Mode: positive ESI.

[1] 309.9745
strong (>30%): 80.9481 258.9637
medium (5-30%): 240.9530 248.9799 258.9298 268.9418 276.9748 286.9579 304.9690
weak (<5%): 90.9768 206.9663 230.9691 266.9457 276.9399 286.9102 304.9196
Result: Reads as inorganic or metal-containing ion. (p = 0.80). RT = 0.6 min

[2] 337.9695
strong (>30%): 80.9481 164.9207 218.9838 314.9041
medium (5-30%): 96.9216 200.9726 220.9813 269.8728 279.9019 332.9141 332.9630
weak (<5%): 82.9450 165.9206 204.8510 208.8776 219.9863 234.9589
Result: Reads as inorganic or metal-containing ion. (p = 0.80). RT = 0.6 min

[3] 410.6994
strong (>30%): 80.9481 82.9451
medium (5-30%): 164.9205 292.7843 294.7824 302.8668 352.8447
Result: Reads as inorganic or metal-containing ion. (p = 0.80). RT = 0.7 min

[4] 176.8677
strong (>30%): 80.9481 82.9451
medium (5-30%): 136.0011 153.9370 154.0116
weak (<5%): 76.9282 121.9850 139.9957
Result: Reads as inorganic or metal-containing ion. A better scan would help confirm this. (p = 0.78). RT = 0.7 min

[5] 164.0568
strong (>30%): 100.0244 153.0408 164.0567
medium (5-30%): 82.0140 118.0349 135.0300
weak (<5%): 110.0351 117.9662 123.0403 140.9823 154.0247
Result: Tentative composition C6H6N5O+. May be an in-source fragment. RT = 0.9 min

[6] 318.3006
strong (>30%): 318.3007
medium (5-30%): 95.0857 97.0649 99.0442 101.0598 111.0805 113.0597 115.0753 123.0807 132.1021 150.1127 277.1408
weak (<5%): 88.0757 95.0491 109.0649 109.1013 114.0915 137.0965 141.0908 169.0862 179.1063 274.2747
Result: Likely formula C18H40NO3 ([M]+, ion C18H40NO3+). (p = 0.87). RT = 8.5 min.
Peak formulas, by exact mass: 318.3007: precursor; 274.2747: C16H36NO2+ loss of C2H4O; 150.1127: C6H16NO3+; 141.0908: C8H13O2+; 137.0965: C9H13O+; 132.1021: C6H14NO2+; 115.0753: C6H11O2+; 114.0915: C6H12NO+; 113.0597: C6H9O2+; 111.0805: C7H11O+; 109.1013: C8H13+; 109.0649: C7H9O+; 101.0598: C5H9O2+; 99.0442: C5H7O2+; 97.0649: C6H9O+; 95.0857: C7H11+; 95.0491: C6H7O+; 88.0757: C4H10NO+
Candidates for C18H40NO3 [M]+, with the chance of each: dodecyl-tris(2-hydroxyethyl)azanium, CCCCCCCCCCCC[N+](CCO)(CCO)CCO, p=0.49; none of these, p=0.51

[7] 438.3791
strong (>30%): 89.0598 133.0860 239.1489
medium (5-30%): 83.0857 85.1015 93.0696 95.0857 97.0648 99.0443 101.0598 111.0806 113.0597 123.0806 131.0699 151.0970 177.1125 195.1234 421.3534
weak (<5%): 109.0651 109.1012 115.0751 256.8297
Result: Likely formula C23H48O6 ([M+NH4]+, ion C23H52NO6+). (p = 0.85). RT = 11.1 min.
Peak formulas, by exact mass: 421.3534: C23H49O6+ loss of NH3; 239.1489: C10H23O6+; 195.1234: C8H19O5+; 151.0970: C6H15O4+; 131.0699: C6H11O3+; 115.0751: C6H11O2+; 113.0597: C6H9O2+; 111.0806: C7H11O+; 109.1012: C8H13+; 109.0651: C7H9O+; 101.0598: C5H9O2+; 99.0443: C5H7O2+; 97.0648: C6H9O+; 95.0857: C7H11+; 93.0696: C7H9+; 85.1015: C6H13+; 83.0857: C6H11+
Candidates for C23H48O6 [M+NH4]+, with the chance of each: 2-[2-[2-[2-(2-tridecoxyethoxy)ethoxy]ethoxy]ethoxy]ethanol, CCCCCCCCCCCCCOCCOCCOCCOCCOCCO, p=0.13; CCCCCCCCCCCC(C)OCCOCCOCCOCCOCCO (in silico), p=0.08; CCCCCCCC(CCCCC)OCCOCCOCCOCCOCCO, p=0.03; none of these, p=0.76

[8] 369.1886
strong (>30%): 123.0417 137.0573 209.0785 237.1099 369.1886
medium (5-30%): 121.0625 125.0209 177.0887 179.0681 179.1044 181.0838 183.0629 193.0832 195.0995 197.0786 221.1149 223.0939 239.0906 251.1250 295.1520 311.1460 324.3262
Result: Likely formula C17H30O7 ([M+Na]+, ion C17H30NaO7+). (p = 0.85). RT = 12.8 min.
Peak formulas, by exact mass: 369.1886: precursor; 311.1460: C14H24NaO6+ loss of C3H6O; 295.1520: C14H24NaO5+ loss of C3H6O2; 251.1250: C12H20NaO4+; 223.0939: C10H16NaO4+; 221.1149: C11H18NaO3+; 209.0785: C9H14NaO4+; 197.0786: C8H14NaO4+; 195.0995: C9H16NaO3+; 183.0629: C7H12NaO4+; 181.0838: C8H14NaO3+; 179.1044: C9H16NaO2+; 177.0887: C9H14NaO2+; 125.0209: C4H6NaO3+; 121.0625: C6H10NaO+

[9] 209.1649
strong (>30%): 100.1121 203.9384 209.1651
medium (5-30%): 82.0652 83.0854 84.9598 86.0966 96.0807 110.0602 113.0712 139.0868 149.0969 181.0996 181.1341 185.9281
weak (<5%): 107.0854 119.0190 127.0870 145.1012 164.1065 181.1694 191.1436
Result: The ion is C12H21N2O+. Another ion of the same compound would help confirm this. (p = 0.98). RT = 13.8 min.
Peak formulas, by exact mass: 209.1651: precursor; 181.1694: C11H21N2+ loss of CO; 181.1341: C10H17N2O+ loss of C2H4; 164.1065: C10H14NO+ loss of C2H7N; 149.0969: C10H13O+ loss of C2H8N2; 145.1012: C11H13+ loss of CH8N2O; 139.0868: C7H11N2O+ loss of C5H10; 127.0870: C6H11N2O+ loss of C6H10; 113.0712: C5H9N2O+ loss of C7H12; 110.0602: C6H8NO+ loss of C6H13N; 107.0854: C8H11+; 100.1121: C6H14N+; 96.0807: C6H10N+; 86.0966: C5H12N+; 83.0854: C6H11+; 82.0652: C5H8N+

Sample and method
Organism listed for the study: Coral
Acquired on: Q Exactive
Title: Coral Organelles
Repository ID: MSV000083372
